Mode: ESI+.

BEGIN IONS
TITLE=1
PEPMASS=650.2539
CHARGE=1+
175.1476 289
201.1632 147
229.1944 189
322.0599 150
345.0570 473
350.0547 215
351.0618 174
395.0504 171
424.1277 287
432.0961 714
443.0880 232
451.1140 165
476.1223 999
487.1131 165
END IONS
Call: Unknown. Eluted at 8.1 min.

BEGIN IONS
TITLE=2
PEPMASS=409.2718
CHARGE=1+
57.0700 100 C4H9+
69.0698 411 C5H9+
71.0490 999 C4H7O+
81.0696 124 C6H9+
83.0853 121 C6H11+
89.0594 126
95.0852 128 C7H11+
123.1164 125 C9H15+
189.0906 80 C12H13O2+
211.1475 208 C16H19+
265.1579 346 C19H21O+
266.1635 84
269.1891 233 C19H25O+
409.2715 810 precursor
END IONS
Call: Ion formula probably C27H37O3+. Eluted at 8.1 min.

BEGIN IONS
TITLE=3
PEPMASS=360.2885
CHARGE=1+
67.0542 67 C5H7+
81.0333 999 C5H5O+
81.0697 129 C6H9+
95.0853 154 C7H11+
98.0598 94 C5H8NO+
107.0852 51 C8H11+
109.1009 122 C8H13+
121.1010 64 C9H13+
123.0437 67 C7H7O2+
123.1164 57 C9H15+
147.1163 56 C11H15+
292.2626 218 C19H34NO+ (C4H4O lost)
343.2260 51
360.2892 76 precursor
END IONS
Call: C23H38NO2+; most likely C23H37NO2 as [M+H]+. No structure assigned. Class: Fatty Acyls. Eluted at 8.2 min.
Candidates for C23H37NO2 [M+H]+, with the chance of each: N-(furan-3-ylmethyl)octadeca-9,12-dienamide, CCCCCC=CCC=CCCCCCCCC(=O)NCc1ccoc1 0.12; CCCCCC=CCC=CCCCCCCCC(=O)NCc1ccco1 (in silico) 0.11; other 0.77

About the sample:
Species: Alternaria
Instrument: Q Exactive
Extract: ethyl acetate
Material: fungal culture extract
Method: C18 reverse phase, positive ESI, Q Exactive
Time: 3 weeks
Study: Chemical and Genetic Fungal Diversity
Repository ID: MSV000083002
